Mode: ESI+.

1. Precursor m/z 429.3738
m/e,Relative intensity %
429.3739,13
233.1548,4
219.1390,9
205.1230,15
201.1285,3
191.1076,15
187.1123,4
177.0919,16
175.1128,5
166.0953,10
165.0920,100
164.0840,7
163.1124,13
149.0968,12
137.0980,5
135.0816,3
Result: C29H49O2+; most likely C29H48O2 as [M+H]+. No structure assigned. Likely class: Prenol lipids. Observed at 664 s.
Structure candidates for C29H48O2 [M+H]+, most likely first: C=C(C)CCCC(C)CCCC(C)CCCC1(C)CCc2c(C)c(O)c(C)c(C)c2O1 0.30; C=C(C)C(CCC(C)CCCC(C)C)CCC1(C)CCc2c(C)c(O)c(C)c(C)c2O1 0.03; none of these 0.67
Peak formulas, by exact mass: 137.0980 C9H13O+; 149.0968 C10H13O+; 163.1124 C11H15O+; 165.0920 C10H13O2+; 175.1128 C12H15O+; 177.0919 C11H13O2+; 187.1123 C13H15O+; 191.1076 C12H15O2+; 205.1230 C13H17O2+; 219.1390 C14H19O2+; 429.3739 precursor

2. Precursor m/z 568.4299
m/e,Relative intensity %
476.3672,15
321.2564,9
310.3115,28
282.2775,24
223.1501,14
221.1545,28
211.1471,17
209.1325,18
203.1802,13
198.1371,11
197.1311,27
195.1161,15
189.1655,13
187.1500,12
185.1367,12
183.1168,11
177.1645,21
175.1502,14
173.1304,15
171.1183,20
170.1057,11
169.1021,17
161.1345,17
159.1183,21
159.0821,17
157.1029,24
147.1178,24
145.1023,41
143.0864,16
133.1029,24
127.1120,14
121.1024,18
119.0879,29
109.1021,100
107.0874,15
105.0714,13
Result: Fragments with one fitting formula: 171.1183 C13H15+, 169.1021 C13H13+, 161.1345 C12H17+, 159.1183 C12H15+, 157.1029 C12H13+, 147.1178 C11H15+, 145.1023 C11H13+, 143.0864 C11H11+, 133.1029 C10H13+, 121.1024 C9H13+, 109.1021 C8H13+, 105.0714 C8H9+. Observed at 644 s.

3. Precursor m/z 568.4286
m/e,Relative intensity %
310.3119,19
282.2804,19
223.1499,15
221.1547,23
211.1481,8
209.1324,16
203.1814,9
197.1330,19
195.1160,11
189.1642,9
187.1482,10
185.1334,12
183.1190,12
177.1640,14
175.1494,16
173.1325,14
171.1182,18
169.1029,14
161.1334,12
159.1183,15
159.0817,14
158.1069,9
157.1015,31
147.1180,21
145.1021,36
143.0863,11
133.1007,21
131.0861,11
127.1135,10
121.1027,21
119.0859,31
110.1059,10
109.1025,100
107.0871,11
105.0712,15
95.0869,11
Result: Fragments with one fitting formula: 171.1182 C13H15+, 169.1029 C13H13+, 161.1334 C12H17+, 159.1183 C12H15+, 157.1015 C12H13+, 147.1180 C11H15+, 145.1021 C11H13+, 143.0863 C11H11+, 131.0861 C10H11+, 127.1135 C8H15O+, 121.1027 C9H13+, 119.0859 C9H11+, 109.1025 C8H13+, 107.0871 C8H11+, 105.0712 C8H9+, 95.0869 C7H11+. Observed at 646 s.

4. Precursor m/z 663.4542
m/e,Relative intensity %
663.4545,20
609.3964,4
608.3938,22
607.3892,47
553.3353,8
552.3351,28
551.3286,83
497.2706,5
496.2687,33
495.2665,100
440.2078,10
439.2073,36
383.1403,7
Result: The ion is C42H64O4P+. A better scan would help confirm this. Observed at 706 s.

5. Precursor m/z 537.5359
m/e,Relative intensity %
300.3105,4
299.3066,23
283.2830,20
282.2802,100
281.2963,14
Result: [M+H]+ of C34H68N2O2; a weak lead is N-[2-(hexadecanoylamino)ethyl]hexadecanamide, CCCCCCCCCCCCCCCC(=O)NCCNC(=O)CCCCCCCCCCCCCCC or something close to it. Likely class: Fatty Acyls. Observed at 719 s.
Structure candidates for C34H68N2O2 [M+H]+, most likely first: N-[2-(hexadecanoylamino)ethyl]hexadecanamide, CCCCCCCCCCCCCCCC(=O)NCCNC(=O)CCCCCCCCCCCCCCC 0.68; none of these 0.32
Peak formulas, by exact mass: 281.2963 C18H37N2+; 282.2802 C18H36NO+; 299.3066 C18H39N2O+

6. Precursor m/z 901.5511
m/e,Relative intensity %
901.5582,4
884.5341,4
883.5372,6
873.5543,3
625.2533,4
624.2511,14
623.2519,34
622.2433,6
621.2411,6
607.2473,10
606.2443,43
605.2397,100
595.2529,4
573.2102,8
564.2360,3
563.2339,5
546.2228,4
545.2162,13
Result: Tentative composition C55H73N4O7+. Observed at 759 s.

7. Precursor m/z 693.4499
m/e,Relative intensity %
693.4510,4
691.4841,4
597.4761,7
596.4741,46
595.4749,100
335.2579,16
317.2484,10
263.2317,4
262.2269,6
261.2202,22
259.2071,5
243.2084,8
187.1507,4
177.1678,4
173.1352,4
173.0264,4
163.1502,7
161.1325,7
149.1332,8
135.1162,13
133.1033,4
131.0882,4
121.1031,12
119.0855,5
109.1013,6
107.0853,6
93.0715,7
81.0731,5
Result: Probably PA 34:3, C37H67O8P, as [M+Na]+. Another ion of the same compound would help confirm this. Observed at 640 s.
Peak formulas, by exact mass: 93.0715 C7H9+; 109.1013 C8H13+; 119.0855 C9H11+; 149.1332 C11H17+; 163.1502 C12H19+; 187.1507 C14H19+; 259.2071 C18H27O+; 261.2202 C16H30NaO+; 335.2579 C19H36NaO3+; 595.4749 C37H64NaO4+ (loss of H3PO4); 693.4510 precursor

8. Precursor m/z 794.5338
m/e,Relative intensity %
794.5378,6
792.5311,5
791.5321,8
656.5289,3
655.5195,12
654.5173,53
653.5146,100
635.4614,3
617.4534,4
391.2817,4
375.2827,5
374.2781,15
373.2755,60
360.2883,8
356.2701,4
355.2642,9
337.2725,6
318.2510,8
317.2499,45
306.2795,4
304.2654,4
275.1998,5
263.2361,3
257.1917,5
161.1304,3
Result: Tentative composition C44H77NO9P+. Observed at 651 s.
Peak formulas, by exact mass: 257.1917 C18H25O+; 306.2795 C20H36NO+; 317.2499 C21H33O2+; 373.2755 C24H37O3+; 654.5173 C41H68NO5+ (loss of C3H9O4P)

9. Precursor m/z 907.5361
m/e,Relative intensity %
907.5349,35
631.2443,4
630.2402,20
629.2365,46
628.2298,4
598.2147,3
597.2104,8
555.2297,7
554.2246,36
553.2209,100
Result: Tentative composition C55H72N4NaO6+. Observed at 772 s.
Structure candidates for C55H72N4O6 [M+Na]+, most likely first: Pheophytin-b, C=Cc1c(C)c2cc3nc(c4c5[nH]c(cc6nc(cc1[nH]2)C(C=O)=C6CC)c(C)c5C(=O)C4C(=O)OC)C(CCC(=O)OCC=C(C)CCCC(C)CCCC(C)CCCC(C)C)C3C 0.13; none of these 0.87
Peak formulas, by exact mass: 553.2209 C30H32N3NaO6+•; 907.5349 precursor

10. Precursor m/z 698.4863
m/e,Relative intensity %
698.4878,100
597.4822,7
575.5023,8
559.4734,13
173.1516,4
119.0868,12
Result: A weak lead: PA 36:4, C39H69O8P, [M+H]+. The selected precursor is its M+1 isotope peak. Observed at 649 s.

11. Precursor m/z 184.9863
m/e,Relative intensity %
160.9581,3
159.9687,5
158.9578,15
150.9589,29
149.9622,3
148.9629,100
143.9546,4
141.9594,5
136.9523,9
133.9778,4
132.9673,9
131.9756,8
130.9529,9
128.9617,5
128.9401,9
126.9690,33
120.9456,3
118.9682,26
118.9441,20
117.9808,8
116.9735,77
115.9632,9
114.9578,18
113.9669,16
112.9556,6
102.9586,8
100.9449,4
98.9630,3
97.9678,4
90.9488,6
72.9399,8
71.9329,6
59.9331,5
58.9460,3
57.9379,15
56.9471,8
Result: Likely inorganic or metal-containing ion. Observed at 794 s.

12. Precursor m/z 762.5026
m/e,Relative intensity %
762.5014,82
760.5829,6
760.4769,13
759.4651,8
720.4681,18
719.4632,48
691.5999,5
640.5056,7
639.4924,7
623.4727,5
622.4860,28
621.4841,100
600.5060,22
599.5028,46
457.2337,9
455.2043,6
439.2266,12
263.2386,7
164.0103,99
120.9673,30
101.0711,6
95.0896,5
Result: Losses from the precursor: C2H8NO4P to 621.4841. Fragments with one fitting formula: 101.0711 C4H9N2O+. Observed at 768 s.

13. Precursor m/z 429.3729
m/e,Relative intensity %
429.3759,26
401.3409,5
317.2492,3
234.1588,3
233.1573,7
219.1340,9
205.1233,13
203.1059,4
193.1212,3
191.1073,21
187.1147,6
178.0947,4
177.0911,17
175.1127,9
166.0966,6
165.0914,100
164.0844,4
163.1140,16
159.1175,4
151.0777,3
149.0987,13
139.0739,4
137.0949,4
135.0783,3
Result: The ion is C29H49O2+. Likely class: Prenol lipids. A better scan would help confirm this. Observed at 663 s.
Structure candidates for C29H48O2 [M+H]+, most likely first: C=C(C)CCCC(C)CCCC(C)CCCC1(C)CCc2c(C)c(O)c(C)c(C)c2O1 0.30; C=C(C)C(CCC(C)CCCC(C)C)CCC1(C)CCc2c(C)c(O)c(C)c(C)c2O1 0.03; none of these 0.67
Peak formulas, by exact mass: 163.1140 C11H15O+; 165.0914 C10H13O2+; 175.1127 C12H15O+; 191.1073 C12H15O2+; 205.1233 C13H17O2+; 429.3759 precursor

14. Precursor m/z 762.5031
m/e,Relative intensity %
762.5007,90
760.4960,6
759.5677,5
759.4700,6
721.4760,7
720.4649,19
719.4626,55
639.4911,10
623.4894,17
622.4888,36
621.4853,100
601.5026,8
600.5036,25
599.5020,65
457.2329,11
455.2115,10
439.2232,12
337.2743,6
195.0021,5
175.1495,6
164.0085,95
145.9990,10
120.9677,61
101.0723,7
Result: Losses from the precursor: C2H8NO4P to 621.4853. Fragments with one fitting formula: 101.0723 C4H9N2O+. Observed at 769 s.

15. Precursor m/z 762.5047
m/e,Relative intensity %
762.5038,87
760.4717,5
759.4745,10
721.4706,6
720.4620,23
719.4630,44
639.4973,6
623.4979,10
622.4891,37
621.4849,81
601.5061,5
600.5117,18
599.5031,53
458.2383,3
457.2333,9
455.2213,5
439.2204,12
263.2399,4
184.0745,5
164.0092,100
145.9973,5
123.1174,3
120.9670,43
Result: Losses from the precursor: C3H6 to 720.4620, C2H8NO4P to 621.4849. Observed at 784 s.

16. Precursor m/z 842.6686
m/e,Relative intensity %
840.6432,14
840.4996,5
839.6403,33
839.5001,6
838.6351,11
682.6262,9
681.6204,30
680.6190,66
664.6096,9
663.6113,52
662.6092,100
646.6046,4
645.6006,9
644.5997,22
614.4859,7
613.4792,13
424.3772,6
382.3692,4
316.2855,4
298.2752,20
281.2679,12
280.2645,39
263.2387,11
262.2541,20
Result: A weak lead: HexCer 42:2;O4, C48H91NO10, [M+H]+. Observed at 681 s.
Peak formulas, by exact mass: 262.2541 C18H32N+; 263.2387 C18H31O+; 280.2645 C18H34NO+; 298.2752 C18H36NO2+; 316.2855 C18H38NO3+; 662.6092 C42H80NO4+ (loss of C6H12O6); 663.6113 C46H79O2+ (loss of C2H13NO8); 664.6096 C45H78NO2+ (loss of C3H14O8); 680.6190 C46H80O3+•

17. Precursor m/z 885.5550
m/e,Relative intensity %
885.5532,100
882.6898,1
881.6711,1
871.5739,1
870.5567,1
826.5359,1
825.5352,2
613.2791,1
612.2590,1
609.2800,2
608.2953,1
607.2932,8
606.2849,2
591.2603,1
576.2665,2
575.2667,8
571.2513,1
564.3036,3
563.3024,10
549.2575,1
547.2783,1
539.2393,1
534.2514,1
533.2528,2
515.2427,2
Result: C55H73N4O6+; most likely C55H72N4O6 as [M+H]+. No structure assigned. Likely class: Tetrapyrroles and derivatives. A better scan would help confirm this. Observed at 758 s.
Structure candidates for C55H72N4O6 [M+H]+, most likely first: C=CC1=C(C)C2=NC1=CC1=NC(=C(CC)C1=CO)C=c1[nH]c3c(c1C)C(=O)C(C(=O)OC)C=3C1=NC(=C2)C(C)C1CCC(=O)OCC=C(C)CCCC(C)CCCC(C)CCCC(C)C 0.30; C=CC1=C(C)C2=NC1=CC1=NC(=CC3=NC4=C(C5=NC(=C2)C(C)C5CCC(=O)OCC=C(C)CCCC(C)CCCC(C)CCCC(C)C)C(O)(C(=O)OC)C(=O)C4=C3C)C(CC)=C1C 0.06; C=CC1=C2C=C3N=C(C=c4[nH]c5c(c4C)C(=O)C(C(=O)OC)C=5C4=NC(=CC(=N2)C1=CO)C(C)C4CCC(=O)OCC=C(C)CCCC(C)CCCC(C)CCCC(C)C)C(CC)=C3C 0.03; none of these 0.61
Peak formulas, by exact mass: 515.2427 C30H33N3O5+•; 533.2528 C30H35N3O6+•; 534.2514 C29H34N4O6+•; 539.2393 C36H31N2O3+; 571.2513 C38H35O5+; 575.2667 C35H35N4O4+; 576.2665 C36H36N2O5+•; 606.2849 C36H38N4O5+•; 607.2932 C36H39N4O5+; 612.2590 C40H36O6+•; 825.5352 C53H69N4O4+ (loss of C2H4O2); 826.5359 C54H70N2O5+•; 885.5532 precursor

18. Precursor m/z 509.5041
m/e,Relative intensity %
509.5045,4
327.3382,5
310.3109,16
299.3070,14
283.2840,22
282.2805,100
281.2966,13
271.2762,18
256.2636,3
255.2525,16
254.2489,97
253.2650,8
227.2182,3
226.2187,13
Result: [M+H]+ of C32H64N2O2; a weak lead is N-[2-(tetradecanoylamino)ethyl]hexadecanamide, CCCCCCCCCCCCCCCC(=O)NCCNC(=O)CCCCCCCCCCCCC or something close to it. Likely class: Fatty Acyls. Observed at 669 s.
Structure candidates for C32H64N2O2 [M+H]+, most likely first: N-[2-(tetradecanoylamino)ethyl]hexadecanamide, CCCCCCCCCCCCCCCC(=O)NCCNC(=O)CCCCCCCCCCCCC 0.50; none of these 0.50
Peak formulas, by exact mass: 226.2187 C14H28NO+; 253.2650 C16H33N2+; 254.2489 C16H32NO+; 271.2762 C16H35N2O+; 281.2966 C18H37N2+; 282.2805 C18H36NO+; 299.3070 C18H39N2O+; 310.3109 C20H40NO+ (loss of C12H25NO); 327.3382 C20H43N2O+ (loss of C12H22O); 509.5045 precursor

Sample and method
Source given for the study: food metagenome
MS platform: maXis
Method: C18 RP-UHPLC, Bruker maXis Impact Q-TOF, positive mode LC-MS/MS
Material: food and beverage
Extract: ethanol
Data set: Global Foodomics dataset 3500
